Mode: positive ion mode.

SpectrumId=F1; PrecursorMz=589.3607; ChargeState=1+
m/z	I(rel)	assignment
89.060	100	C4H9O2+
227.128	94	C12H19O4+
189.112	62	C9H17O4+
125.096	62	C8H13O+
133.086	52	C6H13O3+
97.102	39	C7H13+
95.086	35	C7H11+
385.222	32	C20H33O7+
137.060	24	C8H9O2+
555.315	21	C29H47O10+ loss of CH6O
Interpretation: Likely formula C30H52O11 ([M+H]+, ion C30H53O11+). This scan alone may not settle the call. Estimated probability 0.77. Elutes at 5.0 min.

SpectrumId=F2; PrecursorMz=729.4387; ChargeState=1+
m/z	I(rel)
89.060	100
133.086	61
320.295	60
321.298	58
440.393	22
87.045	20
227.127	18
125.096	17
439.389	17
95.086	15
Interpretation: By mass alone: 133.086 C6H13O3+, 125.096 C8H13O+, 95.086 C7H11+, 89.060 C4H9O2+, 87.045 C4H7O2+. Possible markers: 133.086 (polyethylene glycol unit), 89.060 (polyethylene glycol unit). Elutes at 5.0 min.

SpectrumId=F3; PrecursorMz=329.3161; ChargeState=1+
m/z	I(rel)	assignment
268.263	100	C17H34NO+ loss of C2H7NO
269.266	24
329.316	11	C19H41N2O2+ (precursor)
109.101	2
95.086	2
Interpretation: [M+H]+ of C19H40N2O2; probably N,N-dimethyl-3-(tetradecanoylamino)propan-1-amine oxide, CCCCCCCCCCCCCC(=O)NCCC[N+](C)(C)[O-] or a near isomer. Likely class: Fatty Acyls. Estimated probability 0.72. Elutes at 5.0 min.
Candidates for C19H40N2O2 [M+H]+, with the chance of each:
N,N-dimethyl-3-(tetradecanoylamino)propan-1-amine oxide, CCCCCCCCCCCCCC(=O)NCCC[N+](C)(C)[O-], p=72%
not listed, p=28%

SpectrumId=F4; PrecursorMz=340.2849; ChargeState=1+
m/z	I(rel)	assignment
280.263	100	C18H34NO+ loss of C2H4O2
263.241	47
102.055	35	C4H8NO2+
262.253	28	C18H32N+ loss of C2H6O3
281.267	25
109.065	16	C7H9O+
95.086	15	C7H11+
81.070	13	C6H9+
264.240	12
109.102	10	C8H13+
Interpretation: Ion formula C20H38NO3+; adduct and structure open. Estimated probability 1.00. Elutes at 5.0 min.
Candidates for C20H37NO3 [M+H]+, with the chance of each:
N-[(E,2S)-1-hydroxy-3-oxooctadec-4-en-2-yl]acetamide, CCCCCCCCCCCCCC=CC(=O)C(CO)NC(C)=O, p=19%
not listed, p=81%

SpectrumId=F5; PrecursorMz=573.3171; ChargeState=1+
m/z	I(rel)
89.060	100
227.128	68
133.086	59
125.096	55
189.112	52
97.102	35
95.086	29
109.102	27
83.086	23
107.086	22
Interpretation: Tentative formulas, best first: C31H45N2O8+ 0.30. By mass alone: 133.086 C6H13O3+, 125.096 C8H13O+, 109.102 C8H13+, 107.086 C8H11+, 97.102 C7H13+, 95.086 C7H11+, 89.060 C4H9O2+, 83.086 C6H11+. Possible markers: 133.086 (polyethylene glycol unit), 89.060 (polyethylene glycol unit). Elutes at 5.0 min.

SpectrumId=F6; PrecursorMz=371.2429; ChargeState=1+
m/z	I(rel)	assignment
125.096	100	C8H13O+
97.102	83	C7H13+
371.243	83	C20H35O6+ (precursor)
189.112	69	C9H17O4+
85.029	64	C4H5O2+
127.112	54	C8H15O+
268.263	37
109.101	35	C8H13+
83.086	29	C6H11+
227.128	26	C12H19O4+
Interpretation: Likely formula C20H34O6 ([M+H]+, ion C20H35O6+). Estimated probability 0.81. Elutes at 5.0 min.

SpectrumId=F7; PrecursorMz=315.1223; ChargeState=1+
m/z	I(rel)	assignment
149.060	100	C9H9O2+
105.034	20	C7H5O+
150.063	12
Interpretation: [M+H]+ of C18H18O5; probably Diethylene glycol dibenzoate, O=C(OCCOCCOC(=O)c1ccccc1)c1ccccc1 or a near isomer. Estimated probability 0.89. Elutes at 5.1 min.
Candidates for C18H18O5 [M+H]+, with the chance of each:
Diethylene glycol dibenzoate, O=C(OCCOCCOC(=O)c1ccccc1)c1ccccc1, p=42%
not listed, p=58%

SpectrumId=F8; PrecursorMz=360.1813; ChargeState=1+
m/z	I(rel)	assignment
149.060	100	C9H9O2+
132.102	42
106.050	32
255.232	30
150.063	20
105.034	16	C7H5O+
95.086	10	C7H11+
125.096	10	C8H13O+
107.086	8	C8H11+
81.070	8	C6H9+
Interpretation: Tentative composition C20H26NO5+. This scan alone may not settle the call. Estimated probability 0.65. Elutes at 5.1 min.

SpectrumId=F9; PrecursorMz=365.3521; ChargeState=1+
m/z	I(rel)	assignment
320.294	100	C21H38NO+ loss of C2H7N
365.352	60	C23H45N2O+ (precursor)
321.298	29
86.097	3
95.086	3
81.070	3
322.301	2
Interpretation: [M+H]+ of C23H44N2O; probably N-[3-(dimethylamino)propyl]octadeca-9,12-dienamide, CCCCCC=CCC=CCCCCCCCC(=O)NCCCN(C)C or a near isomer. Likely class: Fatty Acyls. Estimated probability 0.72. Elutes at 5.2 min.
Candidates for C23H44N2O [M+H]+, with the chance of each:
N-[3-(dimethylamino)propyl]octadeca-9,12-dienamide, CCCCCC=CCC=CCCCCCCCC(=O)NCCCN(C)C, p=72%
not listed, p=28%

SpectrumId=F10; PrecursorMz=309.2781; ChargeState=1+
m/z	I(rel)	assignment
309.278	100	C20H37O2+ (precursor)
135.044	43
83.086	26	C6H11+
161.096	18
97.102	18	C7H13+
95.086	15	C7H11+
81.070	14	C6H9+
109.101	8	C8H13+
111.117	5	C8H15+
93.070	5	C7H9+
Interpretation: Ion formula C20H37O2+; adduct and structure open. Likely class: Fatty Acyls. Estimated probability 0.91. Elutes at 5.3 min.

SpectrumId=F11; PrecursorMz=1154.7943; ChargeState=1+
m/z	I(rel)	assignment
309.278	100	C20H37O2+
89.060	46	C4H9O2+
133.086	31	C6H13O3+
310.282	20
87.045	12	C4H7O2+
177.112	9	C8H17O4+
83.086	8	C6H11+
97.102	7	C7H13+
95.086	6	C7H11+
81.070	6	C6H9+
Interpretation: Likely formula C28H56O11 ([2M+NH4]+, ion C56H116NO22+). This ion alone may not settle the call. Estimated probability 0.83. Elutes at 5.3 min.

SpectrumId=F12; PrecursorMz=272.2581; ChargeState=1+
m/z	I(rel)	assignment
272.258	100	C16H34NO2+ (precursor)
255.231	79	C16H31O2+ loss of NH3
254.247	24	C16H32NO+ loss of H2O
95.084	20
256.235	19
85.100	14
109.100	12
81.069	10
211.205	6	C14H27O+ loss of C2H7NO
255.176	5
Interpretation: Tentative composition C16H34NO2+. This scan alone may not settle the call. Estimated probability 0.77. Elutes at 5.3 min.

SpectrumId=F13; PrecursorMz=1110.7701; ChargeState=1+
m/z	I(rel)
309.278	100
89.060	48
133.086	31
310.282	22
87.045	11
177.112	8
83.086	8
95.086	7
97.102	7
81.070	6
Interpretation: By mass alone: 133.086 C6H13O3+, 97.102 C7H13+, 95.086 C7H11+, 89.060 C4H9O2+, 87.045 C4H7O2+, 83.086 C6H11+, 81.070 C6H9+. Possible markers: 133.086 (polyethylene glycol unit), 89.060 (polyethylene glycol unit). Elutes at 5.3 min.

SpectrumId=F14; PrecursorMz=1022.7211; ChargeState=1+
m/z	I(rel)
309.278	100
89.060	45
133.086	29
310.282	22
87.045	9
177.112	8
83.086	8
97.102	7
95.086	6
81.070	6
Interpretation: By mass alone: 133.086 C6H13O3+, 97.102 C7H13+, 95.086 C7H11+, 89.060 C4H9O2+, 87.045 C4H7O2+, 83.086 C6H11+, 81.070 C6H9+. Possible markers: 133.086 (polyethylene glycol unit), 89.060 (polyethylene glycol unit). Elutes at 5.3 min.

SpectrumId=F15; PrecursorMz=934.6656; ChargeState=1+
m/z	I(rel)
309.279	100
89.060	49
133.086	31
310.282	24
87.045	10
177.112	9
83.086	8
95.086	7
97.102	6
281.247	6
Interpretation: By mass alone: 133.086 C6H13O3+, 97.102 C7H13+, 95.086 C7H11+, 89.060 C4H9O2+, 87.045 C4H7O2+, 83.086 C6H11+. Possible markers: 133.086 (polyethylene glycol unit), 89.060 (polyethylene glycol unit). Elutes at 5.4 min.

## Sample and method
Listed for the study as a whole: Homo sapiens, environmental samples
Mass spectrometer: Orbitrap (Q-Exactive)
Study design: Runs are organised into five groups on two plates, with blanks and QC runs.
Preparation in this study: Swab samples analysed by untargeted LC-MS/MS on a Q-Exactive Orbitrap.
Material: swab
MassIVE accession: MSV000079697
